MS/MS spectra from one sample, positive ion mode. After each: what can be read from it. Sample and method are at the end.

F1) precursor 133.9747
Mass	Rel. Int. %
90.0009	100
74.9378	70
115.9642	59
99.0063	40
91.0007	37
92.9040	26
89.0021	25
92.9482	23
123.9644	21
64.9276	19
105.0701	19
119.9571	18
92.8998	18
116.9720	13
Likely inorganic or metal-containing ion. A better scan would help confirm this. It comes off at 2.4 min.

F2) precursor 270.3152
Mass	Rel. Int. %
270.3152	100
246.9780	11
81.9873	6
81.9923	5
Best ion formula, uncertain: C18H40N+. It comes off at 2.5 min.

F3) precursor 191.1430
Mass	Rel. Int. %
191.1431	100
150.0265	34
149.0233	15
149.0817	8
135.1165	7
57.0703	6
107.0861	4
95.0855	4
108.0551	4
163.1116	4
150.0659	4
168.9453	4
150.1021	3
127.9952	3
Composition C13H19O+; not identified further. A better scan would help confirm this. It comes off at 2.6 min.

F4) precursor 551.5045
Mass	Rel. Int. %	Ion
57.0704	100	C4H9+
95.0858	94	C7H11+
85.1014	77	C6H13+
71.0857	76	C5H11+
81.0702	55	C6H9+
551.5023	52	precursor
69.0703	45	C5H9+
83.0858	41	C6H11+
109.1014	23	C8H13+
123.1164	18	C9H15+
296.2930	18
282.2795	13
131.8415	12
67.0547	11	C5H7+
Best ion formula, uncertain: C35H67O4+. It comes off at 2.8 min.

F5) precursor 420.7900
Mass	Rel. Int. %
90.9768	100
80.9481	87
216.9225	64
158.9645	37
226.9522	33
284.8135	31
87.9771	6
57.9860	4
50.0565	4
Likely inorganic or metal-containing ion. It comes off at 5.8 min.

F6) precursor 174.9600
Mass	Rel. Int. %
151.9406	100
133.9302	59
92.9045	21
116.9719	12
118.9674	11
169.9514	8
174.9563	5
Likely inorganic or metal-containing ion. It comes off at 6.0 min.

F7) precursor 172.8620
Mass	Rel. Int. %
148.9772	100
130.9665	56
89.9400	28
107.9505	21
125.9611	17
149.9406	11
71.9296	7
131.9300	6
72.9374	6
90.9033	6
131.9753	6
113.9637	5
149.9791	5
Likely inorganic or metal-containing ion. It comes off at 6.4 min.

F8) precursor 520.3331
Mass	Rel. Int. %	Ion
89.0597	100	C4H9O2+ from *CCOCCO
133.0863	47	C6H13O3+ from *CCOCCOCCO
177.1128	10	C8H17O4+ from *CCOCCOCCOCCO
432.3706	7
59.9584	6
Likely undecaethylene glycol, OCCOCCOCCOCCOCCOCCOCCOCCOCCOCCOCCO (C22H46O12, [M+NH4]+). Likely class: Organooxygen compounds. It comes off at 10.0 min.
Candidates for C22H46O12 [M+NH4]+, with the chance of each: undecaethylene glycol, OCCOCCOCCOCCOCCOCCOCCOCCOCCOCCOCCO: 0.89 | other: 0.11

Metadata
Acquired on: Q Exactive
Sample: run type: blank
Title: ABX 3D Mouse Plates 22-28
Repository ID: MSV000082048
